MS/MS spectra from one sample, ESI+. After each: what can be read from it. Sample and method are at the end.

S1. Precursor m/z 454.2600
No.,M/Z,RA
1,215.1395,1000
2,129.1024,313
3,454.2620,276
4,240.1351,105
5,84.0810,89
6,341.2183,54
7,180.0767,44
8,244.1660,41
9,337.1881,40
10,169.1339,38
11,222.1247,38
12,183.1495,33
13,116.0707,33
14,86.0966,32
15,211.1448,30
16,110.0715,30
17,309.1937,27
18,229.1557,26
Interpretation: By mass alone: 129.1024 C6H13N2O+, 84.0810 C5H10N+. Eluted at 49 s.

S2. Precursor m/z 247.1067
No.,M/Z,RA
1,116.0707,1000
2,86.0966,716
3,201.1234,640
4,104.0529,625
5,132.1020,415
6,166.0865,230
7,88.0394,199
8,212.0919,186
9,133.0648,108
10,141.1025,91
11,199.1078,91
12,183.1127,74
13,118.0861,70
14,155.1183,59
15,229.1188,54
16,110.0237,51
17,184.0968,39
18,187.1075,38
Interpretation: By mass alone: 132.1020 C6H14NO2+, 116.0707 C5H10NO2+, 86.0966 C5H12N+. Eluted at 56 s.

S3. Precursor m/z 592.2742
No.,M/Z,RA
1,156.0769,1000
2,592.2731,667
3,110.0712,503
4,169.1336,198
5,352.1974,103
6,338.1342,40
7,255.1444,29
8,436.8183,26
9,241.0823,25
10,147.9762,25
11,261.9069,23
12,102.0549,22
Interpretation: Main product ions: 156.0769 C6H10N3O2+, 110.0712 C5H8N3+. Likely formula C26H37N7O9 ([M+H]+, ion C26H38N7O9+). Likely class: Polypeptides. (p = 0.90). Eluted at 63 s.
Structure candidates for C26H37N7O9 [M+H]+, most likely first: CC(C)C(NC(=O)C1CCCN1C(=O)C(CCC(=O)O)NC(=O)C1CCC(=O)N1)C(=O)NC(Cc1cnc[nH]1)C(=O)O (in silico) 0.17 | not listed 0.83

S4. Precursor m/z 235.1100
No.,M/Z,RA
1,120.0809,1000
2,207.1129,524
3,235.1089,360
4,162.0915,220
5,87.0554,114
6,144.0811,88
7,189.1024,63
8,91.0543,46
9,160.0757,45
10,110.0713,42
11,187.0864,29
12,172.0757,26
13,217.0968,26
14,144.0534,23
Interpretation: Fragment formulas: 207.1129 C11H15N2O2+, 162.0915 C10H12NO+, 120.0809 C8H10N+. Likely formula C12H14N2O3 ([M+H]+, ion C12H15N2O3+). Likely class: Carboxylic acids and derivatives. (p = 0.80). Eluted at 72 s.

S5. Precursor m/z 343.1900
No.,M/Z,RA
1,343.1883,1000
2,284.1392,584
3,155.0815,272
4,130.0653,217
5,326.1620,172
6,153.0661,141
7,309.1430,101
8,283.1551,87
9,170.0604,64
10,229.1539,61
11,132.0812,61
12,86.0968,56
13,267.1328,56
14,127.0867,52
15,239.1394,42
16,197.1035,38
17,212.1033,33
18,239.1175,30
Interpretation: Main product ions: 284.1392 C16H18N3O2+, 155.0815 C7H11N2O2+. Tentatively NC(N)=NCCCC1NC(=O)C(Cc2c[nH]c3ccccc23)NC1=O or a related isomer (C17H22N6O2, [M+H]+). Likely class: Indoles and derivatives. (p = 0.54). Eluted at 78 s.
Structure candidates for C17H22N6O2 [M+H]+, most likely first: NC(N)=NCCCC1NC(=O)C(Cc2c[nH]c3ccccc23)NC1=O 0.54 | not listed 0.46

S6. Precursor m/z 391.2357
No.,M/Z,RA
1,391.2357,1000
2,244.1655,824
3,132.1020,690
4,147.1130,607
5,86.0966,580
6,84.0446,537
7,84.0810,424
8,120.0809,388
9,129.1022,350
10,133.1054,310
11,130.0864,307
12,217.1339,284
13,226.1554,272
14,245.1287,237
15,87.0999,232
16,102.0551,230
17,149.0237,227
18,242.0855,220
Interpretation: Ion formula probably C20H31N4O4+. May be an in-source fragment. (p = 0.84). Eluted at 83 s.

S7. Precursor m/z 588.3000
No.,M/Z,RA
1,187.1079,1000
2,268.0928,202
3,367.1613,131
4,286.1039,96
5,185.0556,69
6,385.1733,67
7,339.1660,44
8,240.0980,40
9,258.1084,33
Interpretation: Ion formula probably C24H42N7O10+. Another ion of the same compound would help confirm this. (p = 0.68). Eluted at 93 s.

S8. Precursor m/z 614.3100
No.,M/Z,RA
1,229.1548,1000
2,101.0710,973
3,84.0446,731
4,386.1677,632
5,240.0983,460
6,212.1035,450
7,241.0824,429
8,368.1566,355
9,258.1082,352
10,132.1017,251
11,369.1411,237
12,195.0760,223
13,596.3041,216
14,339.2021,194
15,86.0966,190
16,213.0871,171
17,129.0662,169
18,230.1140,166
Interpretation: By mass alone: 101.0710 C4H9N2O+, 86.0966 C5H12N+, 84.0446 C4H6NO+. Eluted at 98 s.

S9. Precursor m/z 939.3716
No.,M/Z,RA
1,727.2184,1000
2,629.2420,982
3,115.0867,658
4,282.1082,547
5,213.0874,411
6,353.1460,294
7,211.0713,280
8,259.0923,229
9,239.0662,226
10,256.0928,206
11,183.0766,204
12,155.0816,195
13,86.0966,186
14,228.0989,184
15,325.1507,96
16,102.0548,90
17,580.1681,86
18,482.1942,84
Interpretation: By mass alone: 155.0816 C7H11N2O2+, 115.0867 C5H11N2O+, 86.0966 C5H12N+. Eluted at 104 s.

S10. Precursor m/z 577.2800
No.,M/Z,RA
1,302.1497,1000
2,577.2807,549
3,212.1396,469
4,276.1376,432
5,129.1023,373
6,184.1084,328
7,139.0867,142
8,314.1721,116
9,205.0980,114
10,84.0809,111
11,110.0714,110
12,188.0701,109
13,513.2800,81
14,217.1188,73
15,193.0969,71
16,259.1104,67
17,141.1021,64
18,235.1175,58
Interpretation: By mass alone: 139.0867 C7H11N2O+, 129.1023 C6H13N2O+, 84.0809 C5H10N+. Eluted at 108 s.

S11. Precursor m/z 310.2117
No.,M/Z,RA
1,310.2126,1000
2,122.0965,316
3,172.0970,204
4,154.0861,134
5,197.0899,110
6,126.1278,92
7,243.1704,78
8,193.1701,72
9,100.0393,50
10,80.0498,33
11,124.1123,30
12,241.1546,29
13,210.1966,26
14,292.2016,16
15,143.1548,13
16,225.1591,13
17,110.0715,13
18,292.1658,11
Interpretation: Peaks explained: 243.1704 C12H23N2O3+, 193.1701 C12H21N2+, 172.0970 C8H14NO3+, 154.0861 C8H12NO2+, 126.1278 C8H16N+, 122.0965 C8H12N+. Likely formula C16H27N3O3 ([M+H]+, ion C16H28N3O3+). (p = 0.72). Eluted at 111 s.
Structure candidates for C16H27N3O3 [M+H]+, most likely first: O=C(O)CCC(=O)NCCCCNCCCCn1cccc1 (in silico) 0.16 | not listed 0.84

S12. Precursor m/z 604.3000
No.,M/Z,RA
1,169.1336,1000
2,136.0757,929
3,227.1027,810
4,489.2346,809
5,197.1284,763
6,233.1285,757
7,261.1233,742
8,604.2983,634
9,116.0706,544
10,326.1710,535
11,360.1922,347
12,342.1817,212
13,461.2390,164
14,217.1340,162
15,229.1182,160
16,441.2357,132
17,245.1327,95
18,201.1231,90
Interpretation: Fragments: 227.1027 C10H15N2O4+, 169.1336 C9H17N2O+, 136.0757 C8H10NO+. Likely beta-casochemotide-1, CC(C)C(NC(=O)C1CCCN1C(=O)C(N)Cc1ccc(O)cc1)C(=O)NC(CCC(=O)O)C(=O)N1CCCC1C(=O)O or a close isomer (C29H41N5O9, [M+H]+). Likely class: Polypeptides. (p = 0.79). Eluted at 122 s.
Structure candidates for C29H41N5O9 [M+H]+, most likely first: beta-casochemotide-1, CC(C)C(NC(=O)C1CCCN1C(=O)C(N)Cc1ccc(O)cc1)C(=O)NC(CCC(=O)O)C(=O)N1CCCC1C(=O)O 0.79 | not listed 0.21

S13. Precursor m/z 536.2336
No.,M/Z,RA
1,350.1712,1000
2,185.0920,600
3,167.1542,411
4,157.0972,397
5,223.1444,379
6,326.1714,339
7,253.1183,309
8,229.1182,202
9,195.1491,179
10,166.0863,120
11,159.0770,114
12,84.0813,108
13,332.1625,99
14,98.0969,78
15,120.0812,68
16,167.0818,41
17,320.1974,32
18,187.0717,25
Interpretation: Main product ions: 350.1712 C17H24N3O5+, 185.0920 C8H13N2O3+, 167.1542 C10H19N2+. Ion formula probably C24H34N5O9+. (p = 0.51). Eluted at 127 s.

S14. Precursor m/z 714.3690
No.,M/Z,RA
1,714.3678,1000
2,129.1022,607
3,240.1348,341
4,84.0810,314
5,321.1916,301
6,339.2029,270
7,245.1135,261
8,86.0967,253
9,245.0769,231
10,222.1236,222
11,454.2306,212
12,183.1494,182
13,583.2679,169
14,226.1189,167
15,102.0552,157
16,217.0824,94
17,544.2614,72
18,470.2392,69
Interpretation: By mass alone: 102.0552 C4H8NO2+, 86.0967 C5H12N+, 84.0810 C5H10N+. Eluted at 132 s.

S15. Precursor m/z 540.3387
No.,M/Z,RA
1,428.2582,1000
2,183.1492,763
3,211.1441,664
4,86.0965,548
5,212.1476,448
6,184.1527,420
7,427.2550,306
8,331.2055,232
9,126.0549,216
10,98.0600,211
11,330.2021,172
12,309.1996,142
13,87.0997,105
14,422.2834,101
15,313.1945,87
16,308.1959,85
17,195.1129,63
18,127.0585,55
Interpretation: Fragment formulas: 211.1441 C11H19N2O2+, 183.1492 C10H19N2O+. Composition C26H46N5O7+; not identified further. Likely class: Polypeptides. (p = 1.00). Eluted at 146 s.

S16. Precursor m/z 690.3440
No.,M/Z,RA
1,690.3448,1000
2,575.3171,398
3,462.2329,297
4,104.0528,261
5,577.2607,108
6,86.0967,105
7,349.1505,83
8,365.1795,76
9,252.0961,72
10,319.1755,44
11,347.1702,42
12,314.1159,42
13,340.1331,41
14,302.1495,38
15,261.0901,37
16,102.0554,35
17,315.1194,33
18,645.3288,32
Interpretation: Assigned ions: 302.1495 C16H20N3O3+, 261.0901 C18H13O2+, 86.0967 C5H12N+. Ion formula probably C30H49N7NaO10+. (p = 0.63). Eluted at 149 s.

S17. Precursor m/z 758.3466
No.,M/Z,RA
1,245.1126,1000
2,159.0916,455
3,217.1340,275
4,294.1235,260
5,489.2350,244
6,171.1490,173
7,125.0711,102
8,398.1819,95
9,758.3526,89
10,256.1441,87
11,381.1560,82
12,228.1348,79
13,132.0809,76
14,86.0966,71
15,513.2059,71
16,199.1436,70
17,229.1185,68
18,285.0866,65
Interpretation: Likely formula C34H47N9O11 ([M+H]+, ion C34H48N9O11+). A better scan would help confirm this. (p = 0.86). Eluted at 151 s.

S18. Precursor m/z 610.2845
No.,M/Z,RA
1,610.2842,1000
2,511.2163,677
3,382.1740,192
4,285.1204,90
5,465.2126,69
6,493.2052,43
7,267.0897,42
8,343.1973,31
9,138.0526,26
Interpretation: Likely formula C29H41N5O8 ([M+Na]+, ion C29H41N5NaO8+). Likely class: Polypeptides. A better scan would help confirm this. (p = 0.90). Eluted at 157 s.
Structure candidates for C29H41N5O8 [M+Na]+, most likely first: CC(C)C(NC(=O)C(CCC(=O)O)NC(=O)C1CCCN1C(=O)C(Cc1ccccc1)NC(=O)C1CCCN1)C(=O)O (in silico) 0.18 | not listed 0.82

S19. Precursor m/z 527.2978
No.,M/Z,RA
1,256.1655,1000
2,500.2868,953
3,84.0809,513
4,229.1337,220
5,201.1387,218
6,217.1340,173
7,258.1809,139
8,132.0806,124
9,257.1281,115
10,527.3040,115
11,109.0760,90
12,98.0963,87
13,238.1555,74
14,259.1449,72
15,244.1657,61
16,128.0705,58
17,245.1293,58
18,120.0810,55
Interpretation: Precursor loses HCN to 500.2868. By mass alone: 132.0806 C9H10N+, 109.0760 C6H9N2+, 84.0809 C5H10N+. Eluted at 162 s.

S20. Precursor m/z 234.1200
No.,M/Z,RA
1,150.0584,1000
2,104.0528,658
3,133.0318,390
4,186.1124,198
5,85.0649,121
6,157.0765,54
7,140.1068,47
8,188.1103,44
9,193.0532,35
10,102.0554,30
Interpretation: By mass alone: 85.0649 C5H9O+. Eluted at 167 s.

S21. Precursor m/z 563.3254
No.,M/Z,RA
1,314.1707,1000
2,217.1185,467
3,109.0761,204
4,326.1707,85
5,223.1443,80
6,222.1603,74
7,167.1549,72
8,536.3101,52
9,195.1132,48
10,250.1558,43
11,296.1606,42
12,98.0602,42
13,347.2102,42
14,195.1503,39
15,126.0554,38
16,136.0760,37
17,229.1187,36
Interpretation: By mass alone: 167.1549 C10H19N2+, 109.0761 C6H9N2+. Eluted at 175 s.

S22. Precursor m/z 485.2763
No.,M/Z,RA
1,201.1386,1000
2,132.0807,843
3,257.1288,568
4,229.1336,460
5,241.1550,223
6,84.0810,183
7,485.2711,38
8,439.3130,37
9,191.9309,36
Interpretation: Peaks explained: 257.1288 C15H17N2O2+, 201.1386 C13H17N2+, 132.0807 C9H10N+. Likely formula C26H36N4O5 ([M+H]+, ion C26H37N4O5+). Likely class: Carboxylic acids and derivatives. (p = 0.85). Eluted at 181 s.

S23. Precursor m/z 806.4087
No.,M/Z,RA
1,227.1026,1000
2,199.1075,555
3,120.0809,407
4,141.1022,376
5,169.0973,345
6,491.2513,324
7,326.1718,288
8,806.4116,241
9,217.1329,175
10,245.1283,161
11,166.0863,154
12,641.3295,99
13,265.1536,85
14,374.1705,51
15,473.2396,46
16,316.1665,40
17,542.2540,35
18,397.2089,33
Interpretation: Main product ions: 227.1026 C10H15N2O4+, 199.1075 C9H15N2O3+. Tentatively CC(N)C(=O)N1CCCC1C(=O)NC(Cc1ccccc1)C(=O)N1CCCC1C(=O)NC(CCC(=O)O)C(=O)NC(C(=O)NC(Cc1ccccc1)C(=O)O)C(C)C or a related isomer (C41H55N7O10, [M+H]+). Likely class: Carboxylic acids and derivatives. (p = 0.65). Eluted at 188 s.
Structure candidates for C41H55N7O10 [M+H]+, most likely first: CC(N)C(=O)N1CCCC1C(=O)NC(Cc1ccccc1)C(=O)N1CCCC1C(=O)NC(CCC(=O)O)C(=O)NC(C(=O)NC(Cc1ccccc1)C(=O)O)C(C)C 0.65 | not listed 0.35

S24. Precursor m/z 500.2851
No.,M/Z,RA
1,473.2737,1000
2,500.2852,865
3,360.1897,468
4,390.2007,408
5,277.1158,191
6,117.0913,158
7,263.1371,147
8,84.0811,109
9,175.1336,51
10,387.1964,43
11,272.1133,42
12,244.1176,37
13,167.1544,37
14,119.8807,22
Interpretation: Precursor loses HCN to 473.2737. By mass alone: 117.0913 C6H13O2+, 84.0811 C5H10N+. Eluted at 230 s.

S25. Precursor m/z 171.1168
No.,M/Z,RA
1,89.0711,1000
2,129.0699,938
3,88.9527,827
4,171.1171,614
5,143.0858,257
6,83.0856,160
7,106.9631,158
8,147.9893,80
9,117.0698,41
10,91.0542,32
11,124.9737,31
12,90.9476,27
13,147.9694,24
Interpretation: Precursor loses C2H4 to 143.0858, C3H6 to 129.0699. Composition C13H15+; not identified further. May be an in-source fragment. Eluted at 252 s.

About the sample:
Organisms in the study include: Pseudomonas, Bacillus
Acquired on: Q Exactive
Sample metadata: genotype: wild type; time: 96 h; medium: LB agar
Dataset: Pseud Bac timecourse 2
MassIVE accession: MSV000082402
